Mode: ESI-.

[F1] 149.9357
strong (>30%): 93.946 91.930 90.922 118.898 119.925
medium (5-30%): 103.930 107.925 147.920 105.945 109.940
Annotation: Reads as inorganic or metal-containing ion. Confidence 0.80. Elutes at 26.4 min. Energy setting: 21.5.

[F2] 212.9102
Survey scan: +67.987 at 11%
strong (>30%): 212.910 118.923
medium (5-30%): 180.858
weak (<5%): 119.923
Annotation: Reads as inorganic or metal-containing ion. Confidence 0.80. Elutes at 26.6 min. Energy setting: 21.5.

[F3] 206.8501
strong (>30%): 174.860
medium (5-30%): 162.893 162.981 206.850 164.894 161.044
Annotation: Reads as inorganic or metal-containing ion. Confidence 0.80. The spectrum may be mixed. Elutes at 26.6 min. Energy setting: 21.5.

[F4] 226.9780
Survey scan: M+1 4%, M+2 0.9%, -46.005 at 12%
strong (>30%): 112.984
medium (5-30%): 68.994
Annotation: Reads as inorganic or metal-containing ion. A better scan would help confirm this. Confidence 0.78. Elutes at 26.6 min. Energy setting: 21.5.

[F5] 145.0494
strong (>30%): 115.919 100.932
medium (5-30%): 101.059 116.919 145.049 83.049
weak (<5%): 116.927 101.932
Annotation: Reads as inorganic or metal-containing ion. Confidence 0.80. The spectrum may be mixed. Elutes at 26.6 min. Energy setting: 21.5.

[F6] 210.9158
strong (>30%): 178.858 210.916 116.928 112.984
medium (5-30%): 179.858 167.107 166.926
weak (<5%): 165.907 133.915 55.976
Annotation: Reads as inorganic or metal-containing ion. Confidence 0.80. The spectrum may be mixed. Elutes at 26.5 min. Energy setting: 21.5.

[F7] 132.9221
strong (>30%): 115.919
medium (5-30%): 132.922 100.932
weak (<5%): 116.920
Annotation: Reads as inorganic or metal-containing ion. A better scan would help confirm this. Confidence 0.78. Elutes at 26.5 min. Energy setting: 21.5.

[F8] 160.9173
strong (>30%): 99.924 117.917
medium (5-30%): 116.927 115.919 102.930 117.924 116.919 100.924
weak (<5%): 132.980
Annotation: Reads as inorganic or metal-containing ion. Confidence 0.80. The spectrum may be mixed. Elutes at 26.5 min. Energy setting: 21.5.

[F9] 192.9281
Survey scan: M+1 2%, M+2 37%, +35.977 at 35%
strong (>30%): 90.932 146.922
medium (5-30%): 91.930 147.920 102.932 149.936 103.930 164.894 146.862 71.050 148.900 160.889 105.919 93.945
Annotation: Reads as inorganic or metal-containing ion. Confidence 0.80. Elutes at 26.4 min. Energy setting: 21.5.

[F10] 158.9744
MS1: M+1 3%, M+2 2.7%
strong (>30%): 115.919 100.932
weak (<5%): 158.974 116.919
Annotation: Reads as inorganic or metal-containing ion. Confidence 0.80. Elutes at 26.5 min. Energy setting: 21.5.

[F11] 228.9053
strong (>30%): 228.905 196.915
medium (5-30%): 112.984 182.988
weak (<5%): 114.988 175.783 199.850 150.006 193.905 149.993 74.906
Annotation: Reads as inorganic or metal-containing ion. Confidence 0.80. Elutes at 26.4 min. Energy setting: 21.5.

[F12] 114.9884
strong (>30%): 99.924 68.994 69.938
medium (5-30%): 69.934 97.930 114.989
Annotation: Reads as inorganic or metal-containing ion. Confidence 0.80. The spectrum may be mixed. Elutes at 26.5 min. Energy setting: 21.5.

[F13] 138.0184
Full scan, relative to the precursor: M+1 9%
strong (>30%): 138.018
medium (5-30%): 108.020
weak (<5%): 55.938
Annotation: Reads as inorganic or metal-containing ion. A better scan would help confirm this. Confidence 0.78. Elutes at 26.5 min. Energy setting: 21.5.

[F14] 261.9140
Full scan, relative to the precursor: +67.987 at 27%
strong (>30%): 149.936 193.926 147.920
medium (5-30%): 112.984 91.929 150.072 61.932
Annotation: Reads as inorganic or metal-containing ion. Confidence 0.80. Elutes at 26.6 min. Energy setting: 21.5.

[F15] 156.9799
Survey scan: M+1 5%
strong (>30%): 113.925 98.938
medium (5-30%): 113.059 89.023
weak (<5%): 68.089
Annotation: Reads as inorganic or metal-containing ion. Confidence 0.80. Elutes at 26.6 min. Energy setting: 21.5.

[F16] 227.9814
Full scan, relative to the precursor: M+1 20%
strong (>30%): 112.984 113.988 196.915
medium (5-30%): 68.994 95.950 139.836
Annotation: Reads as inorganic or metal-containing ion. Confidence 0.80. Elutes at 26.5 min. Energy setting: 21.5.

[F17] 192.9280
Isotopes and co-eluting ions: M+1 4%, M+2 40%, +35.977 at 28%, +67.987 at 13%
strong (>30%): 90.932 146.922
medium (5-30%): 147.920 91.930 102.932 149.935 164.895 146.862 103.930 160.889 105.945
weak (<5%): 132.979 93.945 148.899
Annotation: Reads as inorganic or metal-containing ion. Confidence 0.80. Elutes at 26.6 min. Energy setting: 21.5.

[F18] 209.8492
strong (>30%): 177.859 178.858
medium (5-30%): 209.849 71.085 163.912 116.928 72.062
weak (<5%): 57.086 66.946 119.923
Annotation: Reads as inorganic or metal-containing ion. Confidence 0.80. Elutes at 26.4 min. Energy setting: 21.5.

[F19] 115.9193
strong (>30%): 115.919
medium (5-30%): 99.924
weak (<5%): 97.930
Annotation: Reads as inorganic or metal-containing ion. A better scan would help confirm this. Confidence 0.78. Elutes at 26.6 min. Energy setting: 21.5.

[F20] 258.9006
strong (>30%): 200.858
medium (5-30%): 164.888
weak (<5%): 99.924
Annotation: Reads as inorganic or metal-containing ion. A better scan would help confirm this. Confidence 0.78. Elutes at 26.5 min. Energy setting: 21.5.

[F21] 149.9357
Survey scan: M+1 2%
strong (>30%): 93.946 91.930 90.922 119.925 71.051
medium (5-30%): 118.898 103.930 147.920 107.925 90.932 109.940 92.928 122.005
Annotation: Reads as inorganic or metal-containing ion. Confidence 0.80. Elutes at 26.6 min. Energy setting: 21.5.

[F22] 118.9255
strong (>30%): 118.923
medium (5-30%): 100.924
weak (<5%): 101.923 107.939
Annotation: Reads as inorganic or metal-containing ion. A better scan would help confirm this. Confidence 0.78. The spectrum may be mixed. Elutes at 26.5 min. Energy setting: 21.5.

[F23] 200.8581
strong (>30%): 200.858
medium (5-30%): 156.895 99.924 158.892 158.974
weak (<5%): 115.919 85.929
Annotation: Reads as inorganic or metal-containing ion. Confidence 0.80. Elutes at 26.5 min. Energy setting: 21.5.

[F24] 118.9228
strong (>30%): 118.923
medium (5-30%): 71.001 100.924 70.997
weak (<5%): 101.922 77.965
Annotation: Reads as inorganic or metal-containing ion. A better scan would help confirm this. Confidence 0.78. The spectrum may be mixed. Elutes at 26.5 min. Energy setting: 21.5.

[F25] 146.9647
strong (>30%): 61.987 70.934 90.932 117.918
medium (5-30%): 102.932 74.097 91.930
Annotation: Reads as inorganic or metal-containing ion. Confidence 0.80. The spectrum may be mixed. Elutes at 26.5 min. Energy setting: 21.5.

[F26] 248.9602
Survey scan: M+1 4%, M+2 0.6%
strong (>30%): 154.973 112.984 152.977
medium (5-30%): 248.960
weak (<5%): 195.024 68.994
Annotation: Reads as inorganic or metal-containing ion. Confidence 0.80. Elutes at 26.4 min. Energy setting: 21.5.

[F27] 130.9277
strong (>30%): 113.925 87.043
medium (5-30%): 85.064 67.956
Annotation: Reads as inorganic or metal-containing ion. A better scan would help confirm this. Confidence 0.78. The spectrum may be mixed. Elutes at 26.5 min. Energy setting: 21.5.

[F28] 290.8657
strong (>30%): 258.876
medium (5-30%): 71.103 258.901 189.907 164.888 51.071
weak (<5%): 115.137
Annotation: Reads as inorganic or metal-containing ion. Confidence 0.80. Elutes at 26.6 min. Energy setting: 21.5.

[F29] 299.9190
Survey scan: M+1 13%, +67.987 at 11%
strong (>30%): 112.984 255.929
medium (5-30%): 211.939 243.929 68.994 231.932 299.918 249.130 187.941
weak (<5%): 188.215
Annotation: Reads as inorganic or metal-containing ion. Confidence 0.80. Elutes at 26.5 min. Energy setting: 21.5.

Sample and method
Source: Solanum lycopersicum
Instrument: Thermo Q Exactive Plus Orbitrap
Preparation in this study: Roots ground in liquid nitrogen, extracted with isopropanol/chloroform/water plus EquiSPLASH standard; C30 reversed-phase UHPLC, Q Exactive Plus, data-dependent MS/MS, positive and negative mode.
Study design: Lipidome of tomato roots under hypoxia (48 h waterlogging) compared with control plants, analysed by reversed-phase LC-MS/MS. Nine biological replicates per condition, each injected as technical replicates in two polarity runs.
Run details: treatment: control (no waterlogging); method: C30 reversed phase, negative mode; strain: Moneymaker; material: roots; extract: isopropanol/chloroform/methanol lipid extraction
Data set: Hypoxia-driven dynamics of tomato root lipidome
